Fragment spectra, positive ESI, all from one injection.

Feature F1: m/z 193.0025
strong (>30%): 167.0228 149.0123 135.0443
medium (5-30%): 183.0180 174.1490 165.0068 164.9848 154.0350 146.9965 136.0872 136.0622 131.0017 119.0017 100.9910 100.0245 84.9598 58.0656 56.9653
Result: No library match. Formula: undetermined. Neutral losses: CO to 165.0068, CO2 to 149.0123, CH2O2 to 146.9965. Observed at 23 s.

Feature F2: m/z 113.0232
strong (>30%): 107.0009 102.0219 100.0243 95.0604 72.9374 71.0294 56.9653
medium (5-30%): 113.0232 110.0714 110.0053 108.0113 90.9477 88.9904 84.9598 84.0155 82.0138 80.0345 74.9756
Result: Tentative composition C5H5O3+. The call may need more than this one scan. Much of the strong signal is not assigned to this ion. Observed at 20 s.

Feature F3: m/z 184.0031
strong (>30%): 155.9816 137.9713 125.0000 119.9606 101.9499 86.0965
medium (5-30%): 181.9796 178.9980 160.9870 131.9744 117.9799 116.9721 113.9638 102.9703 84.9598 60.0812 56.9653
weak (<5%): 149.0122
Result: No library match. Formula: undetermined. Observed at 21 s.

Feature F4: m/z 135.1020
strong (>30%): 73.0651 [C4H9O+ (loss of C2H6O2)]
medium (5-30%): 122.0203 97.0085 91.0548 89.0598 [C4H9O2+ (loss of C2H6O)] 84.9602 74.0242 55.9350
weak (<5%): 117.9610 113.0248 107.0860 102.0922 88.0400 88.0221 74.0688 72.9378 59.0500 56.9655
Result: Likely 2-(2-Ethoxyethoxy)ethanol, CCOCCOCCO (C6H14O3, [M+H]+). Class: Organooxygen compounds. Estimated probability 0.78. Observed at 49 s.
Chance of each structure for C6H14O3 [M+H]+: 0.78 2-(2-Ethoxyethoxy)ethanol, CCOCCOCCO; 0.22 something else

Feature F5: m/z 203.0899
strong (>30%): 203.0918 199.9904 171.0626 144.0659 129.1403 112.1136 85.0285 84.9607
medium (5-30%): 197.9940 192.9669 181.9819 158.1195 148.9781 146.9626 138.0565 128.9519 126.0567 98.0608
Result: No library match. Formula: undetermined. Small ions: 144.0659 C6H10NO3+, 98.0608 C5H8NO+, 85.0285 C4H5O2+. Observed at 33 s.

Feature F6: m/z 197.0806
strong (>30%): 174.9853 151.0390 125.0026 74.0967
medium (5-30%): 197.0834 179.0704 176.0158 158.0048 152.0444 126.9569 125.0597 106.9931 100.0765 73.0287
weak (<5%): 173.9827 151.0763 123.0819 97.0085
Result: C10H13O4+; most likely C10H12O4 as [M+H]+. No structure assigned. Much of the strong signal is not assigned to this ion. Observed at 113 s.

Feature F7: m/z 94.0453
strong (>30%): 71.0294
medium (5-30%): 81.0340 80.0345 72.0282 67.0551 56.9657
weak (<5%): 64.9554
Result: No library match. Formula: undetermined. Observed at 75 s.

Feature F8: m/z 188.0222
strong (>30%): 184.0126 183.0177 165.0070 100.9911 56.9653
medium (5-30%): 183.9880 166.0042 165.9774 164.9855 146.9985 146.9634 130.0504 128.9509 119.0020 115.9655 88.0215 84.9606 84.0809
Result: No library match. Formula: undetermined. Observed at 24 s.

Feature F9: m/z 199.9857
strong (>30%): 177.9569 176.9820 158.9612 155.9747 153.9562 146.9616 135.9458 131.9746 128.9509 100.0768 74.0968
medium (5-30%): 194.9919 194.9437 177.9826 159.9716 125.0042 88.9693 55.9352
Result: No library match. Formula: undetermined. Observed at 69 s.

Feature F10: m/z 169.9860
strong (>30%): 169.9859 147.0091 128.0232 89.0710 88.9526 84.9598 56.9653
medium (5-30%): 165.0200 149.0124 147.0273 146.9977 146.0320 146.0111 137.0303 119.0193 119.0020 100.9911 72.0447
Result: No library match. Formula: undetermined. Observed at 21 s.

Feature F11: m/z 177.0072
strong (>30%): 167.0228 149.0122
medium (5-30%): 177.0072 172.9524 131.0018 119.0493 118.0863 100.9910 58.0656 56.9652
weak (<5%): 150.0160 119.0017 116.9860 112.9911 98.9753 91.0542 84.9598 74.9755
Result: Likely calcium adduct ion: CaC4H9O5+. Estimated probability 0.97. Observed at 20 s.

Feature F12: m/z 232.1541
strong (>30%): 232.1542 [C11H22NO4+ (precursor)] 208.9584 85.0285 [C4H5O2+]
medium (5-30%): 210.9550 173.0832 166.9834 84.9605 60.0815 [C3H10N+]
weak (<5%): 228.9638 227.9160 222.9461 209.9614 201.8047 178.9505 173.0015 129.1618 125.0281 88.0220
Result: Composition C11H22NO4+; not identified further. Class: Fatty Acyls. A better scan would help confirm this. Estimated probability 0.98. Observed at 44 s.

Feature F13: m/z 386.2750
strong (>30%): 133.0862 [C6H13O3+] 89.0598 [C4H9O2+]
medium (5-30%): 341.2216 303.1461 192.0460 177.1142 [C11H15NO+•] 140.0705 96.0133 87.0449 [C4H7O2+]
weak (<5%): 70.9256 65.0424 56.9527 50.9004
Result: Tentative composition C17H40NO8+. Estimated probability 0.54. Observed at 127 s.

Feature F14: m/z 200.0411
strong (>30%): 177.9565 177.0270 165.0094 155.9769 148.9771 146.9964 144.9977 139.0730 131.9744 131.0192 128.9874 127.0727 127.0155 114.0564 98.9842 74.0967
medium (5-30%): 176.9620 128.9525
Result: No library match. Formula: undetermined. Observed at 25 s.

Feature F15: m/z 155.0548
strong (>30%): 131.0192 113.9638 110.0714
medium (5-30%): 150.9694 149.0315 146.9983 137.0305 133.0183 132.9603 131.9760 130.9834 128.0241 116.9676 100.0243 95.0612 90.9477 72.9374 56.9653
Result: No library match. Formula: undetermined. Observed at 25 s.

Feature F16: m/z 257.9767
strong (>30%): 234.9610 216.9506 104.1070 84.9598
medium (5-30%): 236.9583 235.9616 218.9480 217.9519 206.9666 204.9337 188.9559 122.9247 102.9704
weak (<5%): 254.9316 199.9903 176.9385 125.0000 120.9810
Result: Reads as inorganic or metal-containing ion. Estimated probability 0.80. Observed at 18 s.

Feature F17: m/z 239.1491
strong (>30%): 133.0862 [C6H13O3+] 89.0597 [C4H9O2+]
medium (5-30%): 239.1507 [C10H23O6+ (precursor)] 195.1257 194.9463 84.9605
weak (<5%): 217.9620 211.2711 177.1124 [C8H17O4+ (loss of C2H6O2)] 151.0983 134.0907 107.0712 90.0639
Result: Likely pentaethylene glycol, OCCOCCOCCOCCOCCO (C10H22O6, [M+H]+). Class: Organooxygen compounds. Estimated probability 0.89. Observed at 44 s.
Chance of each structure for C10H22O6 [M+H]+: 0.89 pentaethylene glycol, OCCOCCOCCOCCOCCO; 0.11 something else

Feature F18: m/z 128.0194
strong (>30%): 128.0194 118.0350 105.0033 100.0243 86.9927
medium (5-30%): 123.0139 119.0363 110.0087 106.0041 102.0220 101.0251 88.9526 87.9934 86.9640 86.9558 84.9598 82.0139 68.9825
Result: Likely magnesium adduct ion: MgC3H6NO3+. Estimated probability 0.73. Observed at 17 s.

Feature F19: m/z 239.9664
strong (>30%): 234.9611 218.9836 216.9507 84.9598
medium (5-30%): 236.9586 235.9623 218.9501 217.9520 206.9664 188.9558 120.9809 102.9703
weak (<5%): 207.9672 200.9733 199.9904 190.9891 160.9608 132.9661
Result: Reads as inorganic or metal-containing ion. Estimated probability 0.80. Observed at 18 s.

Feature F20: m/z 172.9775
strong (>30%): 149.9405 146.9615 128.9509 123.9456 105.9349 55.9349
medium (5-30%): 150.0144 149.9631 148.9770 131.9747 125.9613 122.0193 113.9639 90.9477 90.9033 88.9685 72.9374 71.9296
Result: Reads as inorganic or metal-containing ion. Estimated probability 0.80. Observed at 34 s.

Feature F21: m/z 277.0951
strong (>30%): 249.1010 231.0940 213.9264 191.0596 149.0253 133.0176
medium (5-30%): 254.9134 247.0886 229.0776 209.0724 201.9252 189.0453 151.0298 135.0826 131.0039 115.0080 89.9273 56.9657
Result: Likely calcium adduct ion: CaC10H21O6+. Estimated probability 0.94. Observed at 110 s.

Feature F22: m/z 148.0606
strong (>30%): 130.0502 [C5H8NO3+ (loss of H2O)] 102.0550 [C4H8NO2+ (loss of CH2O2)] 84.0445 [C4H6NO+ (loss of CH2O2 + H2O)]
medium (5-30%): 144.9845 140.9530 130.9681 126.9722 125.9629 124.0165 122.0193 121.9661 105.9630 103.0552 99.0043 97.0076 85.0485 84.0809 67.9352
Result: C5H9NO4, seen as [M+H]+; assigned to glutamic acid, NC(CCC(=O)O)C(=O)O. Class: Carboxylic acids and derivatives. A better scan would help confirm this. Estimated probability 0.92. Observed at 32 s.
Chance of each structure for C5H9NO4 [M+H]+: 0.92 glutamic acid, NC(CCC(=O)O)C(=O)O; 0.08 something else

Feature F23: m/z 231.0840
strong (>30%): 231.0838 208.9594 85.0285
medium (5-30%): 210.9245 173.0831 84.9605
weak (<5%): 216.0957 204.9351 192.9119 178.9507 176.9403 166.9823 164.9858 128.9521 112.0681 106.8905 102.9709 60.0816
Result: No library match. Formula: undetermined. Observed at 39 s.

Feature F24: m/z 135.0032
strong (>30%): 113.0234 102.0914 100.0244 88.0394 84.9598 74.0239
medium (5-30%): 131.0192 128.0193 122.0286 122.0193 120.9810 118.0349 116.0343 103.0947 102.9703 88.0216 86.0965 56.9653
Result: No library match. Formula: undetermined. Observed at 21 s.

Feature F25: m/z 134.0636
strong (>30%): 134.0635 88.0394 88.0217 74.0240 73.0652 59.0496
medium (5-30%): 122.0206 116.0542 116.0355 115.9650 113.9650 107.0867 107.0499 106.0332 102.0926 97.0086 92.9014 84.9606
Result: Tentative composition C5H12NOS+. The call may need more than this one scan. Observed at 45 s.

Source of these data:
Organism or sample type: Mus musculus
Instrument: Q-Exactive
Preparation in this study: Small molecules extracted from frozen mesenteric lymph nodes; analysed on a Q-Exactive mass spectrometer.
Material: mesenteric lymph node
Genotype: LDLR knockout
Medium: high-fat diet
Project: Mouse Mesenteric Lymph Node Metabolites
